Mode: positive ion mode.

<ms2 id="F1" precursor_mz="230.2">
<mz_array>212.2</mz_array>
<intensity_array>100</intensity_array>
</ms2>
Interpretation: Ion formula C14H32NO+; adduct and structure open. This scan alone may not settle the call. RT = 30.8 min CE 35.

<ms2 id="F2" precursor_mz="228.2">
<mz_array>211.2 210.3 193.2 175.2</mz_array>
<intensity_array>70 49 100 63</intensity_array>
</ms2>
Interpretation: Ion formula C13H26NO2+; adduct and structure open. This scan alone may not settle the call. RT = 32.9 min CE 35.

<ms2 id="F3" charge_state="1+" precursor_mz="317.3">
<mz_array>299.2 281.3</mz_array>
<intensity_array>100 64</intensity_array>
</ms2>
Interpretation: Ion formula probably C18H38NO3+. What was isolated is the M+1 isotope of that ion. RT = 30.4 min CE 35.

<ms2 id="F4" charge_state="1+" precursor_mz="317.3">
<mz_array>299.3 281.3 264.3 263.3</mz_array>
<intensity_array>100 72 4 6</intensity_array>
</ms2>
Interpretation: Ion formula probably C18H38NO3+. What was isolated is the M+1 isotope of that ion. RT = 30.4 min CE 35.

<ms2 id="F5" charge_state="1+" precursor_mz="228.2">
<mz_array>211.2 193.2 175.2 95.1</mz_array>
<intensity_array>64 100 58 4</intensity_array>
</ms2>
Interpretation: Ion formula C13H26NO2+; adduct and structure open. This scan alone may not settle the call. RT = 32.9 min CE 35.

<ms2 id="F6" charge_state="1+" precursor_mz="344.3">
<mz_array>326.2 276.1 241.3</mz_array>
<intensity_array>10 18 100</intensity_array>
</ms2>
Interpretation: Ion formula probably C19H39N2O3+. What was isolated is the M+1 isotope of that ion. RT = 30.9 min CE 35.

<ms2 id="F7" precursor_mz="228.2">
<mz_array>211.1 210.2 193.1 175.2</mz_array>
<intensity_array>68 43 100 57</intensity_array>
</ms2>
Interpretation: Ion formula C13H26NO2+; adduct and structure open. This scan alone may not settle the call. RT = 32.9 min CE 35.

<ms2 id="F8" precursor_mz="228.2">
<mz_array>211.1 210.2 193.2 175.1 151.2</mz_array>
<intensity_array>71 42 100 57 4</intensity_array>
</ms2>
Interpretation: Ion formula C13H26NO2+; adduct and structure open. This scan alone may not settle the call. RT = 32.8 min CE 35.

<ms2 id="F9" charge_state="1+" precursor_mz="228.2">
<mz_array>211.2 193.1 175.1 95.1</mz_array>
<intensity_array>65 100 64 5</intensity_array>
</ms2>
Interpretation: Ion formula probably C13H26NO2+. This scan alone may not settle the call. RT = 33.1 min CE 35.

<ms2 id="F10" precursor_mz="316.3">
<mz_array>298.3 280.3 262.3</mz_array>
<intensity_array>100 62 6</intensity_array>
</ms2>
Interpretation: Ion formula probably C18H38NO3+. This scan alone may not settle the call. RT = 30.5 min CE 35.

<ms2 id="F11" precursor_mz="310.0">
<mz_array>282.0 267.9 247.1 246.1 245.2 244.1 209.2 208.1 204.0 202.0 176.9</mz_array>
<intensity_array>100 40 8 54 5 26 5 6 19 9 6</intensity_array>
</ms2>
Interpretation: Likely inorganic or metal-containing ion. This scan alone may not settle the call. RT = 30.7 min CE 35.

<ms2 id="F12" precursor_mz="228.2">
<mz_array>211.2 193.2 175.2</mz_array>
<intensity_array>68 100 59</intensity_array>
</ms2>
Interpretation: Ion formula probably C13H26NO2+. This scan alone may not settle the call. RT = 33.1 min CE 35.

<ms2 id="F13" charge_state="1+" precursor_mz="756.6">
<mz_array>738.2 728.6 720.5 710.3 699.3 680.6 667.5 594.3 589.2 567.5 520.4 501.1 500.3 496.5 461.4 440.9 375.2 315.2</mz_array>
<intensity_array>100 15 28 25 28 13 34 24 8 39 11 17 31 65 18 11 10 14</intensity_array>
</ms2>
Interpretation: Ion formula probably C42H79NO8P+. RT = 34.0 min CE 35.

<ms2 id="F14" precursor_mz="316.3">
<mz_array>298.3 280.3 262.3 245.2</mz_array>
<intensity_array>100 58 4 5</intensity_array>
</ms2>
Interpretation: Ion formula probably C18H38NO3+. This scan alone may not settle the call. RT = 30.5 min CE 35.

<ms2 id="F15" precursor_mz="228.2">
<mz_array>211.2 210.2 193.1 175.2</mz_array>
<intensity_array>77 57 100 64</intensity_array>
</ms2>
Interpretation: Ion formula C13H26NO2+; adduct and structure open. This scan alone may not settle the call. RT = 33.2 min CE 35.

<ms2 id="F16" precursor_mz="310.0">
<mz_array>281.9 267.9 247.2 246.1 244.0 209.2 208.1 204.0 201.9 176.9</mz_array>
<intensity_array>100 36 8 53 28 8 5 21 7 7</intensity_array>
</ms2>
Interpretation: Likely inorganic or metal-containing ion. This scan alone may not settle the call. RT = 30.7 min CE 35.

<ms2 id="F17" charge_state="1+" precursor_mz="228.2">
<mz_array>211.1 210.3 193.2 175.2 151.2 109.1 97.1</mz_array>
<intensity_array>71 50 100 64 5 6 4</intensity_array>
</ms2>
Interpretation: Ion formula C13H26NO2+; adduct and structure open. This scan alone may not settle the call. RT = 33.0 min CE 35.

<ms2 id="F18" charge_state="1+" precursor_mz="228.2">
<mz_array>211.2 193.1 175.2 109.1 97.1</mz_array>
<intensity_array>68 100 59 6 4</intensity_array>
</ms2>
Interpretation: Ion formula probably C13H26NO2+. This scan alone may not settle the call. RT = 33.0 min CE 35.

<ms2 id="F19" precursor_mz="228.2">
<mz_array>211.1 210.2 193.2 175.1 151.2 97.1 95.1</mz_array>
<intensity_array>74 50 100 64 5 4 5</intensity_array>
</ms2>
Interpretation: Ion formula C13H26NO2+; adduct and structure open. This scan alone may not settle the call. RT = 32.8 min CE 35.

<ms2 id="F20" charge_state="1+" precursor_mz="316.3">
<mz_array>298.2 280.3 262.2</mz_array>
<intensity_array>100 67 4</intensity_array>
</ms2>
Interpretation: Ion formula probably C18H38NO3+. This scan alone may not settle the call. RT = 30.4 min CE 35.

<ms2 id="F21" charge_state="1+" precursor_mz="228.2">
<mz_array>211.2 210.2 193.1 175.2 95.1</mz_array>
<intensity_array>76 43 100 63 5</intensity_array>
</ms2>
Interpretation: Ion formula probably C13H26NO2+. This scan alone may not settle the call. RT = 33.1 min CE 35.

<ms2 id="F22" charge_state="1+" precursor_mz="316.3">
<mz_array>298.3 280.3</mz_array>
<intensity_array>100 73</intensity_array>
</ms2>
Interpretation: Ion formula probably C18H38NO3+. This scan alone may not settle the call. RT = 30.4 min CE 35.

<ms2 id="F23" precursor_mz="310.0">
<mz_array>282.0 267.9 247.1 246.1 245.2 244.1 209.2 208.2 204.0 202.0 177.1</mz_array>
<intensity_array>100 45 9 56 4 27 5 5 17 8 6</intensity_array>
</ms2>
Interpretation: Likely inorganic or metal-containing ion. This scan alone may not settle the call. RT = 30.8 min CE 35.

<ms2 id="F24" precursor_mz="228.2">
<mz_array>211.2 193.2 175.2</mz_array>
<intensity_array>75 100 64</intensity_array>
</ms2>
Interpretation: Ion formula probably C13H26NO2+. This scan alone may not settle the call. RT = 33.3 min CE 35.

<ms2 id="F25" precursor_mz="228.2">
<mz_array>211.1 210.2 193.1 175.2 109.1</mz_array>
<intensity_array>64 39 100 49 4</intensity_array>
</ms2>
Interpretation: Ion formula probably C13H26NO2+. This scan alone may not settle the call. RT = 33.2 min CE 35.

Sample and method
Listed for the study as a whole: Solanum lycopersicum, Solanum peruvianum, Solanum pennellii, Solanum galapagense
Mass spectrometer: LTQ-FT (Thermo Fisher Scientific)
Sample: organism: Solanum peruvianum; cultivar: LA0372; tissue: fruit
Data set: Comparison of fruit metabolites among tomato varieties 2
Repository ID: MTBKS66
